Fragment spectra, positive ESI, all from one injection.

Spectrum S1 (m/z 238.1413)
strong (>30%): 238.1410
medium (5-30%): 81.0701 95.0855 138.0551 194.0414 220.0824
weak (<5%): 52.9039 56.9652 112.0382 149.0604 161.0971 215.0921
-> Best ion formula, uncertain: C11H21NNaO3+. Another ion of the same compound would help confirm this. RT = 195 s

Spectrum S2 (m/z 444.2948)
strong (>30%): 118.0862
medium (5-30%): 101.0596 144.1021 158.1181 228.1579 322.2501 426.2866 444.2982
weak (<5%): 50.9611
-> By mass alone: 144.1021 C7H14NO2+, 118.0862 C5H12NO2+, 101.0596 C5H9O2+. No formula scored well. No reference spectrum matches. RT = 195 s

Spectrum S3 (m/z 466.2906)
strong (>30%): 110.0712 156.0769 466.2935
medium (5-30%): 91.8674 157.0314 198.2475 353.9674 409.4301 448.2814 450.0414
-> Neutral losses: H2O to 448.2814. Ion C24H40N3O6+, likely [M+H]+ of C24H39N3O6; structure open. Likely class: Carboxylic acids and derivatives. (p = 0.78). RT = 196 s

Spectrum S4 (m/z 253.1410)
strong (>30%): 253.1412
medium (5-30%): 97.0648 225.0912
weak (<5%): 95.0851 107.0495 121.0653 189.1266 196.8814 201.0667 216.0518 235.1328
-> By mass alone: 97.0648 C6H9O+, 95.0851 C7H11+. No formula scored well. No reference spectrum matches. RT = 200 s

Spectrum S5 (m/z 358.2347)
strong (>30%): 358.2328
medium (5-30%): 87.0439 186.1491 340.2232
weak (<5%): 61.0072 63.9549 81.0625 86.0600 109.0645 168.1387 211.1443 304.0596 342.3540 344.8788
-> Neutral losses: H2O to 340.2232. Best ion formula, uncertain: C17H32N3O5+. This scan alone may not settle the call. (p = 0.72). RT = 200 s

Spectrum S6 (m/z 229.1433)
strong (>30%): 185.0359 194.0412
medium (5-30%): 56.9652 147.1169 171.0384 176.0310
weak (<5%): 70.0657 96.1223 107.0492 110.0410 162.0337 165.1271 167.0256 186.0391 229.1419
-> Best ion formula, uncertain: C12H21O4+. Another ion of the same compound would help confirm this. Some main peaks are unassigned, so the spectrum may be mixed. RT = 201 s

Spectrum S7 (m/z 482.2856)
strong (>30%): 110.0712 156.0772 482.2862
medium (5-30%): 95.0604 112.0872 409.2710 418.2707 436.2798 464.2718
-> Neutral losses: CH2O2 to 436.2798, CH2O2 + H2O to 418.2707. Ion C24H40N3O7+, likely [M+H]+ of C24H39N3O7; structure open. Likely class: Carboxylic acids and derivatives. (p = 0.89). RT = 201 s

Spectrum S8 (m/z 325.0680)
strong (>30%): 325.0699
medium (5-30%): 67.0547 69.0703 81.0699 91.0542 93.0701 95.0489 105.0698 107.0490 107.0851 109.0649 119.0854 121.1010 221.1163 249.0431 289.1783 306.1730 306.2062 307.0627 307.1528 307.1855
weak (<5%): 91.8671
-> Best ion formula, uncertain: C16H14NaO6+. (p = 0.59). RT = 201 s

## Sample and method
Source given for the study: Rhinoceros
Mass spectrometer: Q Exactive
Method: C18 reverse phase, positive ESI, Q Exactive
Study: SD Zoo - Rhino fecal samples 2019
Repository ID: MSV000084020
